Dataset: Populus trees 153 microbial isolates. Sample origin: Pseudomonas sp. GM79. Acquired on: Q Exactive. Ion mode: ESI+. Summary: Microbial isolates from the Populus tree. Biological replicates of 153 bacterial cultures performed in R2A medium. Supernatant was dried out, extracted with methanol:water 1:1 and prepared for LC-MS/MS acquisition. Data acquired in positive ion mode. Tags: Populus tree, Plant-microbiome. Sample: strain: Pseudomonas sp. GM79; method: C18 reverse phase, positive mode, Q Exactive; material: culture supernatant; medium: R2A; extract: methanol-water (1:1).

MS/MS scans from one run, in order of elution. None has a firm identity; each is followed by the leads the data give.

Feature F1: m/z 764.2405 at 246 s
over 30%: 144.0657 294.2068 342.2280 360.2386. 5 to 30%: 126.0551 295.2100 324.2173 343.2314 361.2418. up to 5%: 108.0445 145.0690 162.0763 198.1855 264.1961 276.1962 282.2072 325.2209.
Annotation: Low-mass fragments fit 144.0657 C6H10NO3+, 126.0551 C6H8NO2+. No confident formula. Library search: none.

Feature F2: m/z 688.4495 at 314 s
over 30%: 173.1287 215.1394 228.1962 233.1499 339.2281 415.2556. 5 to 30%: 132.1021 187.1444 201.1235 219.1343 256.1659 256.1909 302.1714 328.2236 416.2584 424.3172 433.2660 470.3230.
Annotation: C33H62N5O10+; most likely C33H61N5O10 as [M+H]+. No structure assigned. (p = 0.77).
Fragment ions: 470.3230 C24H44N3O6+ | 433.2660 C19H37N4O7+ | 424.3172 C23H42N3O4+ | 339.2281 C18H31N2O4+ | 328.2236 C16H30N3O4+ | 302.1714 C13H24N3O5+ | 256.1909 C14H26NO3+ | 256.1659 C12H22N3O3+ | 233.1499 C10H21N2O4+ | 228.1962 C13H26NO2+ | 219.1343 C9H19N2O4+ | 215.1394 C10H19N2O3+ | 201.1235 C9H17N2O3+ | 187.1444 C9H19N2O2+ | 173.1287 C8H17N2O2+ | 132.1021 C6H14NO2+

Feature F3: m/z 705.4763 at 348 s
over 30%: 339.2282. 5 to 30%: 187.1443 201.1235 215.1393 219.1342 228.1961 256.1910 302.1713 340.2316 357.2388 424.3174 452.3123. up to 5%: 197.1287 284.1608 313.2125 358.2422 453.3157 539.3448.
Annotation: No confident formula. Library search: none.

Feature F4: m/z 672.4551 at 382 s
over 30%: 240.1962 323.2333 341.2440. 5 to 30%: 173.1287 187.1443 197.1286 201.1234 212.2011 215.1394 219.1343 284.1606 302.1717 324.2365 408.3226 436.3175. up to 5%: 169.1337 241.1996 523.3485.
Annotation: Tentative formulas, best first: C33H62N5O9+ (95% of fragment height). If right, neutral C33H61N5O9, [M+H]+. If C33H62N5O9+: main product ions: 436.3175 C24H42N3O4+, 408.3226 C23H42N3O3+, 341.2440 C18H33N2O4+, 323.2333 C18H31N2O3+, 302.1717 C13H24N3O5+, 284.1606 C13H22N3O4+, 240.1962 C14H26NO2+, 219.1343 C9H19N2O4+, 215.1394 C10H19N2O3+, 212.2011 C13H26NO+, 201.1234 C9H17N2O3+, 197.1286 C10H17N2O2+, 187.1443 C9H19N2O2+, 173.1287 C8H17N2O2+, 169.1337 C9H17N2O+. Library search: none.

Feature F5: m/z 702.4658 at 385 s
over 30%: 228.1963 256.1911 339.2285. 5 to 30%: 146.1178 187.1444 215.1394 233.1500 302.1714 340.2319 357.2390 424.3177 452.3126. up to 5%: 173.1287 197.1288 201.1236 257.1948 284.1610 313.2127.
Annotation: Low-mass fragments fit 146.1178 C7H16NO2+. No confident formula. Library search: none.

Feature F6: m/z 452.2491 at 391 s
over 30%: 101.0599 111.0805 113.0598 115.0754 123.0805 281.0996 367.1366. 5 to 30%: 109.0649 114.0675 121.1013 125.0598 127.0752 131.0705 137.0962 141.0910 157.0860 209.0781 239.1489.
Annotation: Ion formula probably C20H38NO10+. (p = 0.55).
Fragment ions: 239.1489 C10H23O6+ | 157.0860 C8H13O3+ | 141.0910 C8H13O2+ | 137.0962 C9H13O+ | 131.0705 C6H11O3+ | 127.0752 C7H11O2+ | 125.0598 C7H9O2+ | 123.0805 C8H11O+ | 121.1013 C9H13+ | 115.0754 C6H11O2+ | 113.0598 C6H9O2+ | 111.0805 C7H11O+ | 109.0649 C7H9O+ | 101.0599 C5H9O2+

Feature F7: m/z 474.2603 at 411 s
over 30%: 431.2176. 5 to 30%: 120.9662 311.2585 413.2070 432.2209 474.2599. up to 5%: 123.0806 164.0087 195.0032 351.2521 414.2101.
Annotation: Tentatively the lipid LPE 16:1 (C21H42NO7P, [M+Na]+). (p = 0.52).
Fragment ions: 474.2599 precursor | 431.2176 C19H37NaO7P+ (loss of C2H5N) | 413.2070 C19H35NaO6P+ (loss of C2H7NO) | 311.2585 C19H35O3+

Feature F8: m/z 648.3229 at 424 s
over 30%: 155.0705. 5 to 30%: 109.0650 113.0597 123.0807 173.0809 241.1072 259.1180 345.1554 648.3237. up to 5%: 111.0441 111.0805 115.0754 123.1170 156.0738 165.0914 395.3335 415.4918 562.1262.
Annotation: Tentative formulas, best first: C30H50NO14+ (83% of fragment height). If right, neutral C30H46O14, [M+NH4]+. If C30H50NO14+: fragment formulas: 345.1554 C16H25O8+, 259.1180 C12H19O6+, 241.1072 C12H17O5+, 173.0809 C8H13O4+, 155.0705 C8H11O3+, 123.0807 C8H11O+, 113.0597 C6H9O2+, 111.0805 C7H11O+, 109.0650 C7H9O+. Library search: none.

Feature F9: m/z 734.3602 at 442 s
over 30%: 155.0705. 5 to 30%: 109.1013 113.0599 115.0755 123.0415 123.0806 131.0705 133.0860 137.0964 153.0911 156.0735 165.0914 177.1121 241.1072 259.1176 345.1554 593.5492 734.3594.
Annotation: Low-mass fragments fit 165.0914 C10H13O2+, 155.0705 C8H11O3+, 137.0964 C9H13O+, 133.0860 C6H13O3+, 131.0705 C6H11O3+, 123.0806 C8H11O+, 115.0755 C6H11O2+, 113.0599 C6H9O2+, 109.1013 C8H13+. No confident formula. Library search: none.

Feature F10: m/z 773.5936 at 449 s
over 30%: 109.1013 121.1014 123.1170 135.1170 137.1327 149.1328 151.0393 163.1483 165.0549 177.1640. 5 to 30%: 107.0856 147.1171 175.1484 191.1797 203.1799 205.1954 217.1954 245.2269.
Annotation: Low-mass fragments fit 163.1483 C12H19+, 149.1328 C11H17+, 147.1171 C11H15+, 137.1327 C10H17+, 135.1170 C10H15+, 123.1170 C9H15+, 121.1014 C9H13+, 109.1013 C8H13+, 107.0856 C8H11+. No confident formula. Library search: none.

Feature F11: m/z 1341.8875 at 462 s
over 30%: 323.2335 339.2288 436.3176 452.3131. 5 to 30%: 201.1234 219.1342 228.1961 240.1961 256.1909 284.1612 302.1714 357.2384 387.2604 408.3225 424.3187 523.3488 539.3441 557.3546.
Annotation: No confident formula. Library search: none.

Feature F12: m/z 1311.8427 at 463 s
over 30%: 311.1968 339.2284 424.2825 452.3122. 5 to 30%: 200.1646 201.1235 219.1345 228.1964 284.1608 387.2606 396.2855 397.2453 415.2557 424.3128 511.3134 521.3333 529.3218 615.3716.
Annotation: No confident formula. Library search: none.

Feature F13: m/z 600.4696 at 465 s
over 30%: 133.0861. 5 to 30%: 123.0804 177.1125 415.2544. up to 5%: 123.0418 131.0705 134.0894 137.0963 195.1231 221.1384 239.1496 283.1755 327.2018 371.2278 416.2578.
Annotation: [M+NH4]+ of C30H62O10; probably Polidocanol, CCCCCCCCCCCCOCCOCCOCCOCCOCCOCCOCCOCCOCCO or a near isomer. Likely class: Organooxygen compounds. (p = 0.76).
Structure candidates for C30H62O10 [M+NH4]+, most likely first: Polidocanol, CCCCCCCCCCCCOCCOCCOCCOCCOCCOCCOCCOCCOCCO: 76% | none of these: 24%
Fragment ions: 415.2544 C18H39O10+ | 177.1125 C8H17O4+ | 133.0861 C6H13O3+ | 123.0804 C8H11O+

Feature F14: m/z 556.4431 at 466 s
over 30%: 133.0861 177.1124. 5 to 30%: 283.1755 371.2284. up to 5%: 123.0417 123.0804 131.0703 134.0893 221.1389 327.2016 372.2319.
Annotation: [M+NH4]+ of C28H58O9; a weak lead is Octaethylene glycol monododecyl ether, CCCCCCCCCCCCOCCOCCOCCOCCOCCOCCOCCOCCO or something close to it. Likely class: Organooxygen compounds. (p = 0.68).
Structure candidates for C28H58O9 [M+NH4]+, most likely first: Octaethylene glycol monododecyl ether, CCCCCCCCCCCCOCCOCCOCCOCCOCCOCCOCCOCCO: 68% | none of these: 32%
Fragment ions: 371.2284 C16H35O9+ | 283.1755 C12H27O7+ | 221.1389 C10H21O5+ | 177.1124 C8H17O4+ | 133.0861 C6H13O3+ | 123.0804 C8H11O+

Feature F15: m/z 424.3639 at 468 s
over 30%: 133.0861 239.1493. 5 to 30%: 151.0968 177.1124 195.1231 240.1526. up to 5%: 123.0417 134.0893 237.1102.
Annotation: [M+NH4]+ of C22H46O6; probably Laureth-5, CCCCCCCCCCCCOCCOCCOCCOCCOCCO or a near isomer. Likely class: Organooxygen compounds. (p = 0.79).
Structure candidates for C22H46O6 [M+NH4]+, most likely first: Laureth-5, CCCCCCCCCCCCOCCOCCOCCOCCOCCO: 44% | CCCCCCCCCCC(C)OCCOCCOCCOCCOCCO: 17% | CCCCCCCCCC(CC)OCCOCCOCCOCCOCCO: 4% | CCCCCCCC(CCCC)OCCOCCOCCOCCOCCO: 3% | none of these: 32%
Fragment ions: 239.1493 C10H23O6+ | 195.1231 C8H19O5+ | 151.0968 C6H15O4+

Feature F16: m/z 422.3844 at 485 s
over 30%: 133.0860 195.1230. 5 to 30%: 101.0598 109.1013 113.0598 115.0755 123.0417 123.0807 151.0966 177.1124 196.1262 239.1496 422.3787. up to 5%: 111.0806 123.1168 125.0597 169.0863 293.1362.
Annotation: C23H52NO5+; most likely C23H48O5 as [M+NH4]+. No structure assigned. (p = 0.82).
Structure candidates for C23H48O5 [M+NH4]+, most likely first: 2-[2-[2-(2-pentadecoxyethoxy)ethoxy]ethoxy]ethanol, CCCCCCCCCCCCCCCOCCOCCOCCOCCO: 48% | none of these: 52%
Fragment ions: 195.1230 C8H19O5+ | 151.0966 C6H15O4+ | 123.1168 C9H15+ | 123.0807 C8H11O+ | 115.0755 C6H11O2+ | 113.0598 C6H9O2+ | 111.0806 C7H11O+ | 109.1013 C8H13+ | 101.0598 C5H9O2+

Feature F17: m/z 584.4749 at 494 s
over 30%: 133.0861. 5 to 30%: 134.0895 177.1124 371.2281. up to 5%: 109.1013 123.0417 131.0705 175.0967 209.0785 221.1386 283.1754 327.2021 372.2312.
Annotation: Ion formula probably C30H66NO9+. Likely class: Organooxygen compounds. (p = 0.66).
Structure candidates for C30H62O9 [M+NH4]+, most likely first: CCCCCCCCCCCCCCOCCOCCOCCOCCOCCOCCOCCOCCO: 47% | none of these: 53%
Fragment ions: 371.2281 C16H35O9+ | 283.1754 C12H27O7+ | 177.1124 C8H17O4+ | 133.0861 C6H13O3+

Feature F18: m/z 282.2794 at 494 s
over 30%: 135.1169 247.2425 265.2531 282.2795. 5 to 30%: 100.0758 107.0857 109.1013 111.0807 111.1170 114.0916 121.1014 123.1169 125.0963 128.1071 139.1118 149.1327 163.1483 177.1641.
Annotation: Tentatively the lipid FA 18:1 amide (C18H35NO, [M+H]+). (p = 0.52).
Fragment ions: 282.2795 precursor | 265.2531 C18H33O+ (loss of NH3) | 247.2425 C18H31+ (loss of H2O + NH3) | 149.1327 C11H17+ | 139.1118 C9H15O+ | 135.1169 C10H15+ | 128.1071 C7H14NO+ | 125.0963 C8H13O+ | 123.1169 C9H15+ | 121.1014 C9H13+ | 114.0916 C6H12NO+ | 111.1170 C8H15+ | 111.0807 C7H11O+ | 109.1013 C8H13+ | 107.0857 C8H11+ | 100.0758 C5H10NO+

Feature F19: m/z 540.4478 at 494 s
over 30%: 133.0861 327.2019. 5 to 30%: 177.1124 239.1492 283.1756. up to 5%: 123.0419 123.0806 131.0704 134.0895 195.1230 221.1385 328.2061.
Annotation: [M+NH4]+ of C28H58O8; a weak lead is CCCCCCCCCCCCCCOCCOCCOCCOCCOCCOCCOCCO or something close to it. Likely class: Organooxygen compounds. (p = 0.51).
Structure candidates for C28H58O8 [M+NH4]+, most likely first: CCCCCCCCCCCCCCOCCOCCOCCOCCOCCOCCOCCO: 51% | CCCCCCCCCCCCC(C)OCCOCCOCCOCCOCCOCCOCCO (in silico): 3% | none of these: 46%
Fragment ions: 327.2019 C14H31O8+ | 283.1756 C12H27O7+ | 239.1492 C10H23O6+

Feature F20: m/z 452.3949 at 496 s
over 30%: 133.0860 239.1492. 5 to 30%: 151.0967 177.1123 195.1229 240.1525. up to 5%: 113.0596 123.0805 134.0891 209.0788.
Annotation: C24H54NO6+; most likely C24H50O6 as [M+NH4]+. No structure assigned. Likely class: Organooxygen compounds. (p = 0.75).
Structure candidates for C24H50O6 [M+NH4]+, most likely first: CCCCCCCCCCCCCCOCCOCCOCCOCCOCCO: 30% | CCCCCCCCCCCCC(C)OCCOCCOCCOCCOCCO (in silico): 5% | none of these: 65%
Fragment ions: 239.1492 C10H23O6+ | 195.1229 C8H19O5+ | 151.0967 C6H15O4+

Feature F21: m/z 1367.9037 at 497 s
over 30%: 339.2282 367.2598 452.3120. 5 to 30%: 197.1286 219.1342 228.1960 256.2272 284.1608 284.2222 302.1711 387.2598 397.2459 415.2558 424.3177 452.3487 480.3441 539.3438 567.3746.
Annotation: No confident formula. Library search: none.

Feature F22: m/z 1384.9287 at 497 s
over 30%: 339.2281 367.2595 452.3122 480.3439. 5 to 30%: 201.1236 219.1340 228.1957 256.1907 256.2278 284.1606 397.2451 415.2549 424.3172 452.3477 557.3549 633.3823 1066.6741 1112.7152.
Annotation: No confident formula. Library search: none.

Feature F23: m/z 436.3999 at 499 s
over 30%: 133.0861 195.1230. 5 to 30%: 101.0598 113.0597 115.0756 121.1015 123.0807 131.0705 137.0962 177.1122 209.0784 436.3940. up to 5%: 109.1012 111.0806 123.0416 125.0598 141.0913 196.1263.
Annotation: [M+NH4]+ of C24H50O5; a weak lead is 2-[2-[2-(2-hexadecoxyethoxy)ethoxy]ethoxy]ethanol, CCCCCCCCCCCCCCCCOCCOCCOCCOCCO or something close to it. Likely class: Organooxygen compounds. (p = 0.67).
Structure candidates for C24H50O5 [M+NH4]+, most likely first: 2-[2-[2-(2-hexadecoxyethoxy)ethoxy]ethoxy]ethanol, CCCCCCCCCCCCCCCCOCCOCCOCCOCCO: 67% | none of these: 33%
Fragment ions: 195.1230 C8H19O5+ | 137.0962 C9H13O+ | 131.0705 C6H11O3+ | 123.0807 C8H11O+ | 121.1015 C9H13+ | 115.0756 C6H11O2+ | 113.0597 C6H9O2+ | 111.0806 C7H11O+ | 109.1012 C8H13+ | 101.0598 C5H9O2+

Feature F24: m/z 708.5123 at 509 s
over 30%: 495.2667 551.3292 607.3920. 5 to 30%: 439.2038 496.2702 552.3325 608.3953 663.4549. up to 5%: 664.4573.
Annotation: Losses from the precursor: C2H7N to 663.4549. Tentative formulas, best first: C44H71NO4P+ (70% of fragment height). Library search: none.

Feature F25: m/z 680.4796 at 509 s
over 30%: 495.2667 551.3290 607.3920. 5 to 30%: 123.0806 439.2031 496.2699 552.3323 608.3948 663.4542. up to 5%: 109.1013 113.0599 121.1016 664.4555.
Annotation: Likely Tris(2,4-di-tert-butylphenyl)phosphate, CC(C)(C)c1ccc(OP(=O)(Oc2ccc(C(C)(C)C)cc2C(C)(C)C)Oc2ccc(C(C)(C)C)cc2C(C)(C)C)c(C(C)(C)C)c1 (C42H63O4P, [M+NH4]+). Likely class: Organic phosphoric acids and derivatives. (p = 0.79).
Structure candidates for C42H63O4P [M+NH4]+, most likely first: Tris(2,4-di-tert-butylphenyl)phosphate, CC(C)(C)c1ccc(OP(=O)(Oc2ccc(C(C)(C)C)cc2C(C)(C)C)Oc2ccc(C(C)(C)C)cc2C(C)(C)C)c(C(C)(C)C)c1: 79% | none of these: 21%
Fragment ions: 663.4542 C42H64O4P+ (loss of NH3) | 607.3920 C38H56O4P+ (loss of C4H11N) | 551.3290 C34H48O4P+ | 495.2667 C30H40O4P+ | 439.2031 C26H32O4P+ | 123.0806 C8H11O+
